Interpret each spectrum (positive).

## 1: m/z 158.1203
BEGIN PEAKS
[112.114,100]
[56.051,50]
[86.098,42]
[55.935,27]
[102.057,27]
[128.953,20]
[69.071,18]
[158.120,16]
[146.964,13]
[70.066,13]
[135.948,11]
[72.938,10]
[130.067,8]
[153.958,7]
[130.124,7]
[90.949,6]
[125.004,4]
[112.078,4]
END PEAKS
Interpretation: Neutral losses: CH2O2 to 112.114, C4H8 to 102.057. No formula scored well. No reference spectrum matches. RT 220 s.

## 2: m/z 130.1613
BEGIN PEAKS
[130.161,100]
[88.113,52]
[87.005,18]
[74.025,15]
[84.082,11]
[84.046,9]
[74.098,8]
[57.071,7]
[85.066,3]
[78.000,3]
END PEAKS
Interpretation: Neutral losses: C3H6 to 88.113, C4H8 to 74.098. No formula scored well. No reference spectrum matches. RT 223 s.

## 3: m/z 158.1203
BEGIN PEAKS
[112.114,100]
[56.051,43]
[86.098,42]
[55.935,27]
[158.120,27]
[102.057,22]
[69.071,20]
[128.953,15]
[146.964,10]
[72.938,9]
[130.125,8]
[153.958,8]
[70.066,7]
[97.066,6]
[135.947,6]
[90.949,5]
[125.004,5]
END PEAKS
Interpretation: Neutral losses: CH2O2 to 112.114, C4H8 to 102.057. No formula scored well. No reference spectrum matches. RT 224 s.

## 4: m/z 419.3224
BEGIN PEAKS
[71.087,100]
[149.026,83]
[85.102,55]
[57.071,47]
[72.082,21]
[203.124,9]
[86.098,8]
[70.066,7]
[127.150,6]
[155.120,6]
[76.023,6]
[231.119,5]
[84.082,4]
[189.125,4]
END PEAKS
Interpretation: Ion formula probably C20H43N4O5+. This ion alone may not settle the call. RT 224 s.

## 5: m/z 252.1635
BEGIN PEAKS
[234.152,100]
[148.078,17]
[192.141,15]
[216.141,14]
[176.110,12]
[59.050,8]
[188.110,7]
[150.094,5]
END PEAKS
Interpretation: Neutral losses: H2O to 234.152, 2 H2O to 216.141, C2H4O2 to 192.141. Formula candidates: C11H26NO3S+ 0.34. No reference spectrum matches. RT 227 s.

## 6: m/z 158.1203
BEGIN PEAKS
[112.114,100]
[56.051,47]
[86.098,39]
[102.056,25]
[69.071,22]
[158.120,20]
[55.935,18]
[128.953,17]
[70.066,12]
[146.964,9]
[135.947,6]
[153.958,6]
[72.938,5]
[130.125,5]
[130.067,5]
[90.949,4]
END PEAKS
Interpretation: Neutral losses: CH2O2 to 112.114, C4H8 to 102.056. No formula scored well. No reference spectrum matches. RT 227 s.

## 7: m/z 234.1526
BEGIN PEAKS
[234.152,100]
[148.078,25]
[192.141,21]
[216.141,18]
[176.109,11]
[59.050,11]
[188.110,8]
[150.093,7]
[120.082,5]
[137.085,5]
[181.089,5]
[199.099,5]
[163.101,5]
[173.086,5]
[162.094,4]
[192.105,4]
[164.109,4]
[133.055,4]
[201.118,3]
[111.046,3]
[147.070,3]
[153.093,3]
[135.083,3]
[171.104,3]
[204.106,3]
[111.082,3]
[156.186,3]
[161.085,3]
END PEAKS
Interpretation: Neutral losses: H2O to 216.141, C2H2O to 192.141, C3H6 to 192.105, C2H6O to 188.110. No formula scored well. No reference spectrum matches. RT 228 s.

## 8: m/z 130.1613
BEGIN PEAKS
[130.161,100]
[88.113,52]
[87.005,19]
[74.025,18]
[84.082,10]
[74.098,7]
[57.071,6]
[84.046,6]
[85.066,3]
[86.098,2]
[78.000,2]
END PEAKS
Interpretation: Neutral losses: C3H6 to 88.113, C4H8 to 74.098. No formula scored well. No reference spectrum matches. RT 231 s.

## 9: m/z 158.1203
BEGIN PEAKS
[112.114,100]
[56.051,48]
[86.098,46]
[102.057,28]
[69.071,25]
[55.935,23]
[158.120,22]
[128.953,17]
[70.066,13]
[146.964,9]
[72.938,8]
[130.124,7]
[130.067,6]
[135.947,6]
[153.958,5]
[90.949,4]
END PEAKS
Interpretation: Neutral losses: CH2O2 to 112.114, C4H8 to 102.057. No formula scored well. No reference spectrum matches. RT 232 s.

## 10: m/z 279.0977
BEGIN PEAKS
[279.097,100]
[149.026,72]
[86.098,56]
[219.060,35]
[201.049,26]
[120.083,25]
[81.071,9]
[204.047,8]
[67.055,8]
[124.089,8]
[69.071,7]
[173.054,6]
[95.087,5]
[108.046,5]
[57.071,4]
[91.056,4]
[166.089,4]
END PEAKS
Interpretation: Ion formula probably C13H15N2O5+. This spectrum alone may not be enough to confirm it. RT 235 s.

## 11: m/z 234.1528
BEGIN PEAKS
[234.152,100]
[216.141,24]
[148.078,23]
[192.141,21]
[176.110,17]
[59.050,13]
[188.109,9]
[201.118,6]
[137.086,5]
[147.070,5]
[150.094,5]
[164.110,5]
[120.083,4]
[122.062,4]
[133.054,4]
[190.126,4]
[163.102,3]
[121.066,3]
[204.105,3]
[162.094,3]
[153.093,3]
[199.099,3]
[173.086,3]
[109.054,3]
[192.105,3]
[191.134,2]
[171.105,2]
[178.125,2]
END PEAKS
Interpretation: Neutral losses: H2O to 216.141, C2H2O to 192.141, C3H6 to 192.105. No formula scored well. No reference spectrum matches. RT 235 s.

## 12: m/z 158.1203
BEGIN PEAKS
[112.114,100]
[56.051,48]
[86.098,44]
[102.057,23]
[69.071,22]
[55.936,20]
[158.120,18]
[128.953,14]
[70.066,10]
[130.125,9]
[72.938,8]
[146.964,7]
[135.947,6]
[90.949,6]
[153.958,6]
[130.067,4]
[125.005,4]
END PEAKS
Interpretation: Neutral losses: CH2O2 to 112.114, C4H8 to 102.057. No formula scored well. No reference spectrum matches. RT 235 s.

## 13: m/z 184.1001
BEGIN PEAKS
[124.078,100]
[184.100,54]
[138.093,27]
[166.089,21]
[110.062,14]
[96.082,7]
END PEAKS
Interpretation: Neutral losses: H2O to 166.089, CH2O2 to 138.093. No formula scored well. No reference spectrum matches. RT 237 s.

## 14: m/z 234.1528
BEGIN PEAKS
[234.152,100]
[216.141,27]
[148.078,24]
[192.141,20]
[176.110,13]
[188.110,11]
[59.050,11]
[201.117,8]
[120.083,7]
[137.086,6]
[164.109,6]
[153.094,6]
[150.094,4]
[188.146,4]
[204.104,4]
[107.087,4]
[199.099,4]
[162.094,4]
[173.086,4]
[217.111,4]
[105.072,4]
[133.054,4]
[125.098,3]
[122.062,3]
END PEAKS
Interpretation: Neutral losses: H2O to 216.141, C2H2O to 192.141, C2H6O to 188.110. No formula scored well. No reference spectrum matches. RT 239 s.

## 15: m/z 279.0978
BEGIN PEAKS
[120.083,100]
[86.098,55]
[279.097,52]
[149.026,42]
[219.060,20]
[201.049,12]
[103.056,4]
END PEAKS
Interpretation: Ion formula probably C13H15N2O5+. This spectrum alone may not be enough to confirm it. RT 240 s.

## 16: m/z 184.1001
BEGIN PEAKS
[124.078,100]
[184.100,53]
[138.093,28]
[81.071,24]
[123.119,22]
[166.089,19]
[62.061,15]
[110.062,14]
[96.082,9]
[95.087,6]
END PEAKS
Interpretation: Neutral losses: H2O to 166.089, CH2O2 to 138.093. No formula scored well. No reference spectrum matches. RT 241 s.

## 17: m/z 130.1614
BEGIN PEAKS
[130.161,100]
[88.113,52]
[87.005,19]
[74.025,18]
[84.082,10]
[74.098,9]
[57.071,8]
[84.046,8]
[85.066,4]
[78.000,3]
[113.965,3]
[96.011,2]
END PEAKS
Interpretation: Neutral losses: C3H6 to 88.113, C4H8 to 74.098. No formula scored well. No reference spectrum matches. RT 242 s.

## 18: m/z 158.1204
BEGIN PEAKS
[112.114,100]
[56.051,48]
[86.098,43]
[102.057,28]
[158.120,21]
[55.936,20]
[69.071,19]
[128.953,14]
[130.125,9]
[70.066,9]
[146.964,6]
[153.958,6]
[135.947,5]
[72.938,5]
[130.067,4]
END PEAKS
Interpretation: Neutral losses: CH2O2 to 112.114, C4H8 to 102.057. No formula scored well. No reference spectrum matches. RT 242 s.

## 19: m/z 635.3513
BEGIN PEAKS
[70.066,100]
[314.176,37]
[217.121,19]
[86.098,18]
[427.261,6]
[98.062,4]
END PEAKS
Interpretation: Ion formula probably C31H52N2NaO10+. This ion alone may not settle the call. RT 242 s.

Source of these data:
Sample origin: Mus musculus
Acquired on: Q Exactive
Data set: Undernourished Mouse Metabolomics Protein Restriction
